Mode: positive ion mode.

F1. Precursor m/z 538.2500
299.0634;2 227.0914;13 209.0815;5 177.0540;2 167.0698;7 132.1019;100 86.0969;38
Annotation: Ion formula probably C23H40NO13+. Retention 137 s.
Fragment ions: 86.0969: C5H12N+; 132.1019: C6H14NO2+; 167.0698: C9H11O3+; 209.0815: C11H13O4+; 227.0914: C11H15O5+

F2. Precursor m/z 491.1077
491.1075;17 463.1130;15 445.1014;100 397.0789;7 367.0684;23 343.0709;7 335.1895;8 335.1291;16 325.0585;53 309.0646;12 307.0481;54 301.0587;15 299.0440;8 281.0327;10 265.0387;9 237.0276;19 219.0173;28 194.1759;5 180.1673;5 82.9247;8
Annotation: Precursor loses CO to 463.1130, CH2O2 to 445.1014. Candidate ion formulas, none certain: C17H23N4O11S+ 0.48. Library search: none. Retention 137 s.

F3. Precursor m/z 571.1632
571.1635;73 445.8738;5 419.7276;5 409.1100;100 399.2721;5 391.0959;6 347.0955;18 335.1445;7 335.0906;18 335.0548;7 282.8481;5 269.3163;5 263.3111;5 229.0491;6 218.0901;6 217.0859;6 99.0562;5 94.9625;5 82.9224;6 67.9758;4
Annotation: Ion formula probably C23H32NaO15+. Retention 216 s.
Fragment ions: 217.0859: C13H13O3+; 229.0491: C13H9O4+; 335.0906: C20H15O5+; 347.0955: C12H20NaO10+; 409.1100: C17H22NaO10+; 571.1635: precursor
Ranked candidates for C23H32O15 [M+Na]+: Sibiricose A1, COc1cc(C=CC(=O)OCC2OC(OC3(CO)OC(CO)C(O)C3O)C(O)C(O)C2O)cc(OC)c1O 0.12; COc1cc(C=CC(=O)OC2C(O)C(CO)OC2(CO)OC2OC(CO)C(O)C(O)C2O)cc(O)c1OC (in silico) 0.03; not listed 0.85

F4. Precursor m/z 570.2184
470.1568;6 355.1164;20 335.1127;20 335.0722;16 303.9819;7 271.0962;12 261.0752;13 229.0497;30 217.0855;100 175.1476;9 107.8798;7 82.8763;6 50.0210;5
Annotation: Ion C26H36NO13+, likely [M+NH4]+ of C26H32O13; structure open. Retention 218 s.
Fragment ions: 175.1476: C13H19+; 217.0855: C13H13O3+; 229.0497: C13H9O4+; 261.0752: C14H13O5+; 271.0962: C16H15O4+; 335.1127: C17H19O7+

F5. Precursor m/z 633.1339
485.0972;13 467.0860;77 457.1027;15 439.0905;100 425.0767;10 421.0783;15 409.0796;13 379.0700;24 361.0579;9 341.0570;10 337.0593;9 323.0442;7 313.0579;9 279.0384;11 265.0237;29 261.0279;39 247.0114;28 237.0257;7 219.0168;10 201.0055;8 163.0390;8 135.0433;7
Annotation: Precursor loses C6H8O6 to 457.1027. Formula: undetermined. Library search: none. Retention 234 s.

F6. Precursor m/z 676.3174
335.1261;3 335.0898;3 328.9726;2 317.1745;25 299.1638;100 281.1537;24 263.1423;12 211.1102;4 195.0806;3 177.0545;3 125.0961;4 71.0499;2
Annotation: Ion formula probably C31H50NO15+. Another ion of the same compound would help confirm this. Retention 251 s.
Fragment ions: 263.1423: C19H19O+; 281.1537: C19H21O2+; 299.1638: C19H23O3+; 317.1745: C19H25O4+

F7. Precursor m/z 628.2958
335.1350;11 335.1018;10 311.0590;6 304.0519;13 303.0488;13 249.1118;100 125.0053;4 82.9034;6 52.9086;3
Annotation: Ion formula probably C30H46NO13+. A better scan would help confirm this. Retention 252 s.
Fragment ions: 249.1118: C14H17O4+; 303.0488: C15H11O7+; 304.0519: C7H14NO12+; 335.1350: C14H23O9+

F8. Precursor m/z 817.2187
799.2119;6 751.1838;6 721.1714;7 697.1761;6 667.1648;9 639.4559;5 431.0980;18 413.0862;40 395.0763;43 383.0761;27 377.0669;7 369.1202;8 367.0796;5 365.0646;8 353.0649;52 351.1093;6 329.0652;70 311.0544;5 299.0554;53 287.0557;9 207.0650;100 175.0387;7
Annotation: [M+H]+ of C38H40O20; a weak lead is 7-O-(6-sinapoylglucosyl)isoorientin, COc1cc(C=CC(=O)OCC2OC(Oc3cc4oc(-c5ccc(O)c(O)c5)cc(=O)c4c(O)c3C3OC(CO)C(O)C(O)C3O)C(O)C(O)C2O)cc(OC)c1O or something close to it. Likely class: Flavonoids. Retention 259 s.
Fragment ions: 175.0387: C10H7O3+; 207.0650: C11H11O4+; 287.0557: C15H11O6+; 299.0554: C16H11O6+; 311.0544: C17H11O6+; 329.0652: C17H13O7+; 351.1093: C17H19O8+; 353.0649: C19H13O7+; 365.0646: C20H13O7+; 369.1202: C17H21O9+; 377.0669: C21H13O7+; 383.0761: C20H15O8+; 395.0763: C21H15O8+; 413.0862: C21H17O9+; 431.0980: C21H19O10+; 667.1648: C33H31O15+; 697.1761: C34H33O16+; 751.1838: C37H35O17+ (loss of CH6O3); 799.2119: C38H39O19+ (loss of H2O)
Ranked candidates for C38H40O20 [M+H]+: 7-O-(6-sinapoylglucosyl)isoorientin, COc1cc(C=CC(=O)OCC2OC(Oc3cc4oc(-c5ccc(O)c(O)c5)cc(=O)c4c(O)c3C3OC(CO)C(O)C(O)C3O)C(O)C(O)C2O)cc(OC)c1O 0.27; not listed 0.73

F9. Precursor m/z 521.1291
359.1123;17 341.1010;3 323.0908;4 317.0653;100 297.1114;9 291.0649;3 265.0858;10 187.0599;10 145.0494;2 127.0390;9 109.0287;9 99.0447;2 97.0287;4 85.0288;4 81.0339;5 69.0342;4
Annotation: Ion C24H25O13+, likely [M+H]+ of C24H24O13; structure open. Retention 266 s.
Fragment ions: 81.0339: C5H5O+; 109.0287: C6H5O2+; 127.0390: C6H7O3+; 187.0599: C8H11O5+; 265.0858: C17H13O3+; 297.1114: C18H17O4+; 317.0653: C16H13O7+; 359.1123: C19H19O7+
Ranked candidates for C24H24O13 [M+H]+: isorhamnetin 3-(6''-acetylgalactoside), COc1cc(-c2oc3cc(O)cc(O)c3c(=O)c2OC2OC(COC(C)=O)C(O)C(O)C2O)ccc1O 0.15; not listed 0.85

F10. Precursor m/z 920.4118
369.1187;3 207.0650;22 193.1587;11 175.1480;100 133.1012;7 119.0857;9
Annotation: Small ions: 133.1012 C10H13+, 119.0857 C9H11+. Formula: undetermined. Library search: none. Retention 273 s.

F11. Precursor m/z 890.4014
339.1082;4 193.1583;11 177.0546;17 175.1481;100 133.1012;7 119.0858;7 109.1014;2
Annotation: Ion C41H64NO20+, likely [M+NH4]+ of C41H60O20; structure open. Retention 275 s.
Fragment ions: 119.0858: C9H11+; 133.1012: C10H13+; 175.1481: C13H19+; 177.0546: C10H9O3+; 193.1583: C13H21O+

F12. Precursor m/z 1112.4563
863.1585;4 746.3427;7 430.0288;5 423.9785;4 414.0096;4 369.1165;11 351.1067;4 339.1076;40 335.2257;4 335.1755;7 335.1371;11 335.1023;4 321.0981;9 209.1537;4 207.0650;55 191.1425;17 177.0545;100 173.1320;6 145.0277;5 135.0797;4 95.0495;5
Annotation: Small ions: 173.1320 C13H17+, 95.0495 C6H7O+. Formula: undetermined. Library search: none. Retention 283 s.

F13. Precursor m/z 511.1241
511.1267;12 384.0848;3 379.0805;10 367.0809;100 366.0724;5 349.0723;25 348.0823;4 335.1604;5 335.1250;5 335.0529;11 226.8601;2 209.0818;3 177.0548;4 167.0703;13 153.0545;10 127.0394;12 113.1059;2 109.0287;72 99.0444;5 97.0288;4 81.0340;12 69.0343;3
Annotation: Ion formula probably C26H23O11+. Retention 287 s.
Fragment ions: 81.0340: C5H5O+; 99.0444: C5H7O2+; 109.0287: C6H5O2+; 127.0394: C6H7O3+; 153.0545: C8H9O3+; 167.0703: C9H11O3+; 349.0723: C20H13O6+; 367.0809: C20H15O7+; 379.0805: C21H15O7+; 511.1267: precursor

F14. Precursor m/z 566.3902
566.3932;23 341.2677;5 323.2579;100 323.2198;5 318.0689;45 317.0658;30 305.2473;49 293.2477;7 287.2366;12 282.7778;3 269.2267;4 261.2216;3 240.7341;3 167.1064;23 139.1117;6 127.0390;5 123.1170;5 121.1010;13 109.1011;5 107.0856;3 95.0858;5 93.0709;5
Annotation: Small ions: 123.1170 C9H15+, 121.1010 C9H13+. Formula: undetermined. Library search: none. Retention 309 s.

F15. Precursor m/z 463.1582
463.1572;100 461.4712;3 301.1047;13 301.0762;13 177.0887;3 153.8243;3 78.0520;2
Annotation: Ion formula probably C21H28NaO10+. A better scan would help confirm this. Retention 318 s.

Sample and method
Species: Schoenoplectus pungens
Instrument: Orbitrap Fusion
Sample: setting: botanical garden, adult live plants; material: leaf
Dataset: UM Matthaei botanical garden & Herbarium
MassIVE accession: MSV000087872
